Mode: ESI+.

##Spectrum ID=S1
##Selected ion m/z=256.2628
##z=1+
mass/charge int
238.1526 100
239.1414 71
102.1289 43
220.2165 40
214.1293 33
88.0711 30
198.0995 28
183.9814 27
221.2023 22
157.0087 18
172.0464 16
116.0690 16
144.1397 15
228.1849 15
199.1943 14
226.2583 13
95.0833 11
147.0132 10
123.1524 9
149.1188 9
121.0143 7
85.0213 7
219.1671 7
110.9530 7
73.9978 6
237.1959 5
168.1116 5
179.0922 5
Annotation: Ion formula probably C16H34NO+. Some main peaks are unassigned, so the spectrum may be mixed. Elutes at 37.6 min.

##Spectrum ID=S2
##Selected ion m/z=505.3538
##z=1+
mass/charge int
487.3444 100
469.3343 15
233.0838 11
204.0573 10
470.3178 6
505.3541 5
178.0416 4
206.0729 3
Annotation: Candidate ion formulas, none certain: C30H50ClN2O2+ (score 0.21, explains 100%). Precursor loses H2O to 487.3444, 2 H2O to 469.3343. Elutes at 37.3 min.

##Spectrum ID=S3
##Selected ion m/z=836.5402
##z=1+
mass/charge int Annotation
651.4881 100 C42H68O3P+ (loss of C4H11NO7)
793.4484 26
836.5338 21 C46H79NO10P+ precursor
695.5756 16
818.5344 13 C46H77NO9P+ (loss of H2O)
738.5490 10
749.5170 10
509.2157 8
618.3249 6
713.4482 5
777.5825 4
Annotation: Likely the lipid PS 40:6 (C46H78NO10P, [M+H]+). A better scan would help confirm this. Elutes at 36.5 min.

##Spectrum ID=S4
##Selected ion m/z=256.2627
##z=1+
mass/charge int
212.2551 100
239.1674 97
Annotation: Ion formula probably C16H34NO+. A better scan would help confirm this. Elutes at 36.5 min.

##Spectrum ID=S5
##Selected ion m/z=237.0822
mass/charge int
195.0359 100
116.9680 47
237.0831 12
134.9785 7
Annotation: Probably not a sample metabolite as such: calcium adduct ion, CaC8H21O3S+. Elutes at 37.3 min.

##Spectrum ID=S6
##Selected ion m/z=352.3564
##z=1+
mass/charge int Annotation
352.3570 100 C23H46NO+ precursor
317.3199 35 C23H41+ (loss of H2O + NH3)
97.1012 27 C7H13+
335.3303 23 C23H43O+ (loss of NH3)
114.0913 19 C6H12NO+
111.1168 19 C8H15+
149.1324 18 C11H17+
135.1168 18 C10H15+
95.0855 18 C7H11+
109.1011 16 C8H13+
128.1069 16 C7H14NO+
163.1479 15 C12H19+ (loss of C11H27NO)
121.1012 13 C9H13+
142.1225 12 C8H16NO+
177.1637 12 C13H21+ (loss of C10H25NO)
156.1382 11 C9H18NO+ (loss of C14H28)
123.1167 11 C9H15+
170.1537 11 C10H20NO+ (loss of C13H26)
125.0960 11 C8H13O+
184.1694 10 C11H22NO+ (loss of C12H24)
100.0757 10 C5H10NO+
153.1273 9 C10H17O+ (loss of C13H29N)
139.1116 9 C9H15O+
111.0804 9 C7H11O+
198.1850 9 C12H24NO+ (loss of C11H22)
212.2007 9 C13H26NO+ (loss of C10H20)
191.1793 8 C14H23+ (loss of C9H23NO)
137.1325 8 C10H17+
Annotation: A weak lead: FA 23:1 amide, C23H45NO, [M+H]+. Elutes at 37.0 min.

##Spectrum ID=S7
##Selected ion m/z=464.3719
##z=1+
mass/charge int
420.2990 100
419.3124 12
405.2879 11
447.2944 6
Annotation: Ion formula C28H50NO4+; adduct and structure open. A better scan would help confirm this. Some main peaks are unassigned, so the spectrum may be mixed. Elutes at 36.9 min.

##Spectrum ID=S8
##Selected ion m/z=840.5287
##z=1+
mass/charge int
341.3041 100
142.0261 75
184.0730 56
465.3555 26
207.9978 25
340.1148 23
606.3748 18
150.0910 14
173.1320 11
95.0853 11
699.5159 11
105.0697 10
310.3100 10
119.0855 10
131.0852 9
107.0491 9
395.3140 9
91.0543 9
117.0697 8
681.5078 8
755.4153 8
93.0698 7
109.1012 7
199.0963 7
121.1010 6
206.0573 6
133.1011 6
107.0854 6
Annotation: By mass alone: 173.1320 C13H17+, 133.1011 C10H13+, 131.0852 C10H11+, 121.1010 C9H13+, 119.0855 C9H11+, 117.0697 C9H9+, 109.1012 C8H13+, 107.0854 C8H11+, 107.0491 C7H7O+, 105.0697 C8H9+, 95.0853 C7H11+, 93.0698 C7H9+, 91.0543 C7H7+. Elutes at 37.1 min.

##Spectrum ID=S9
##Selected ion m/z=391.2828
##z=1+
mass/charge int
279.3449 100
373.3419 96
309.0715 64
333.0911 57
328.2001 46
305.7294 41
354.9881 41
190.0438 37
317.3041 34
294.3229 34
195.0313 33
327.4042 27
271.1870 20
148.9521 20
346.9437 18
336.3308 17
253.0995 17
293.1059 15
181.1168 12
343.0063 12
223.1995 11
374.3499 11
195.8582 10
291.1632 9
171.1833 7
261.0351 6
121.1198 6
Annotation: Ion formula probably C24H39O4+. A better scan would help confirm this. Some main peaks are unassigned, so the spectrum may be mixed. Elutes at 36.4 min.

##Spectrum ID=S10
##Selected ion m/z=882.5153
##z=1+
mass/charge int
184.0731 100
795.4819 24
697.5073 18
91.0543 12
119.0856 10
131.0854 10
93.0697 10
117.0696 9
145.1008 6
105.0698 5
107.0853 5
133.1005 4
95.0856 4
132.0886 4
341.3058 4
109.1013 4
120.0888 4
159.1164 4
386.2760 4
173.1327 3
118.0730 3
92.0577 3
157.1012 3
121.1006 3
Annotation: By mass alone: 145.1008 C11H13+, 131.0854 C10H11+, 119.0856 C9H11+, 117.0696 C9H9+, 105.0698 C8H9+, 93.0697 C7H9+, 91.0543 C7H7+. Elutes at 36.6 min.

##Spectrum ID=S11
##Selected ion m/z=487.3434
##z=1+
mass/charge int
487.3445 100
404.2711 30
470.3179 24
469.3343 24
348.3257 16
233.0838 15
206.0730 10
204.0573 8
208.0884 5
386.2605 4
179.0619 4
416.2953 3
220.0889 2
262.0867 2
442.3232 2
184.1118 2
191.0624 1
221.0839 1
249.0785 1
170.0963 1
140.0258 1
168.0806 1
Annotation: Candidate ion formulas, none certain: C30H48ClN2O+ (score 0.53, explains 100%). If right, neutral C30H47ClN2O, [M+H]+. Under C30H48ClN2O+: peaks explained: 470.3179 C30H45ClNO+, 469.3343 C30H46ClN2+, 442.3232 C29H45ClN+, 404.2711 C25H39ClNO+, 386.2605 C25H37ClN+, 348.3257 C23H42NO+, 233.0838 C13H14ClN2+, 220.0889 C13H15ClN+, 208.0884 C12H15ClN+, 206.0730 C12H13ClN+, 204.0573 C12H11ClN+, 191.0624 C12H12Cl+, 184.1118 C13H14N+, 179.0619 C11H12Cl+. Precursor loses NH3 to 470.3179, H2O to 469.3343. Elutes at 37.4 min.

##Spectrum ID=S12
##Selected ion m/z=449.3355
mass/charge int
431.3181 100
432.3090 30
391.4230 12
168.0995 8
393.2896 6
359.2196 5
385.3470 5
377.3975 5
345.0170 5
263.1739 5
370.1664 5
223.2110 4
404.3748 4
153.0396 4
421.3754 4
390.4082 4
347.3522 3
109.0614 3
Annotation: Ion formula probably C26H45N2O4+. Some main peaks are unassigned, so the spectrum may be mixed. Elutes at 37.3 min.

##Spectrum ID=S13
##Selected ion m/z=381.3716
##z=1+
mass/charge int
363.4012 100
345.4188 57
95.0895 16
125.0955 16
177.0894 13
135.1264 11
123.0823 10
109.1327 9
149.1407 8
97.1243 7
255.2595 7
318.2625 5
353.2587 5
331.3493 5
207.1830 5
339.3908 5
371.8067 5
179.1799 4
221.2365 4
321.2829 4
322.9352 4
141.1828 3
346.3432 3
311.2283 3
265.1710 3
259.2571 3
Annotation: Ion formula C25H49O2+; adduct and structure open. A better scan would help confirm this. Elutes at 37.5 min.

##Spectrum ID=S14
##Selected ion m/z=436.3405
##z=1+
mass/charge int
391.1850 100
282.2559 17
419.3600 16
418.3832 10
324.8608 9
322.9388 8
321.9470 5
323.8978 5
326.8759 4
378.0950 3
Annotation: Ion formula probably C26H46NO4+. A better scan would help confirm this. Some main peaks are unassigned, so the spectrum may be mixed. Elutes at 36.8 min.

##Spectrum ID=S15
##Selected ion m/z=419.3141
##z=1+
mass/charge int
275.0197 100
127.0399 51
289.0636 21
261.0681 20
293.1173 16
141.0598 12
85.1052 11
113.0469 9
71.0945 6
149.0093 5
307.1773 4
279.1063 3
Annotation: Ion formula probably C26H43O4+. Another ion of the same compound would help confirm this. Some main peaks are unassigned, so the spectrum may be mixed. Elutes at 36.8 min.

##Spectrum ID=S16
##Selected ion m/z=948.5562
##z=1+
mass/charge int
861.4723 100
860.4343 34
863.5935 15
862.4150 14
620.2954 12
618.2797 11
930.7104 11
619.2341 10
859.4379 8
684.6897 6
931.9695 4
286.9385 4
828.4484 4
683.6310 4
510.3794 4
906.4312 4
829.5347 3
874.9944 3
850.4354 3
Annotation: Ion formula probably C51H83NO13P+. Another ion of the same compound would help confirm this. Elutes at 37.4 min.

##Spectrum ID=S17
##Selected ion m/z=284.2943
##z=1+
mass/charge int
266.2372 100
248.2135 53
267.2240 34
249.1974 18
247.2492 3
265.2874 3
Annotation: Ion formula probably C18H38NO+. A better scan would help confirm this. Some main peaks are unassigned, so the spectrum may be mixed. Elutes at 37.1 min.

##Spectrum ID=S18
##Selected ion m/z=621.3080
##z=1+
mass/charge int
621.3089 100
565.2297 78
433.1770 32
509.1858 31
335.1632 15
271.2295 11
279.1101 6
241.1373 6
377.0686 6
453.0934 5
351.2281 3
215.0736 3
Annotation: Ion formula C33H51O7P2+; adduct and structure open. A better scan would help confirm this. Elutes at 36.7 min.

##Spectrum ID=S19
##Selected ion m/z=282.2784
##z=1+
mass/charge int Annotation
282.2788 100 C18H36NO+ precursor
247.2417 37 C18H31+ (loss of H2O + NH3)
265.2522 33 C18H33O+ (loss of NH3)
97.1012 17 C7H13+ (loss of C11H23NO)
135.1167 14 C10H15+ (loss of C8H21NO)
149.1323 12 C11H17+ (loss of C7H19NO)
114.0912 12 C6H12NO+ (loss of C12H24)
111.1168 12 C8H15+ (loss of C10H21NO)
95.0855 11 C7H11+ (loss of C11H25NO)
128.1068 10 C7H14NO+ (loss of C11H22)
109.1011 9 C8H13+ (loss of C10H23NO)
121.1011 8 C9H13+ (loss of C9H23NO)
163.1479 8
100.0757 8 C5H10NO+ (loss of C13H26)
142.1224 7 C8H16NO+ (loss of C10H20)
111.0804 6 C7H11O+ (loss of C11H25N)
125.0959 6 C8H13O+ (loss of C10H23N)
177.1636 6
123.1167 5 C9H15+ (loss of C9H21NO)
156.1380 5 C9H18NO+ (loss of C9H18)
170.1537 5 C10H20NO+ (loss of C8H16)
139.1115 5 C9H15O+ (loss of C9H21N)
191.1792 5
97.0648 4 C6H9O+ (loss of C12H27N)
184.1693 4 C11H22NO+ (loss of C7H14)
153.1273 4 C10H17O+ (loss of C8H19N)
226.2162 4 C14H28NO+ (loss of C4H8)
107.0855 4 C8H11+ (loss of C10H25NO)
Annotation: A weak lead: FA 18:1 amide, C18H35NO, [M+H]+. Elutes at 37.1 min.

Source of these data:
Source: Mus musculus
MS platform: LTQ Orbitrap Velos
Preparation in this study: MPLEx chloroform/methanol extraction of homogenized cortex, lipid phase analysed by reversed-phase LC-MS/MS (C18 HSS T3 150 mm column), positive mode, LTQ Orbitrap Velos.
Sample metadata: method: LC-MS/MS lipidomics, positive mode, C18 150 mm; time: 1 days; strain: C57BL/6J; treatment: mock (PBS); extract: MPLEx chloroform/methanol, lipid phase; material: brain cortex
Data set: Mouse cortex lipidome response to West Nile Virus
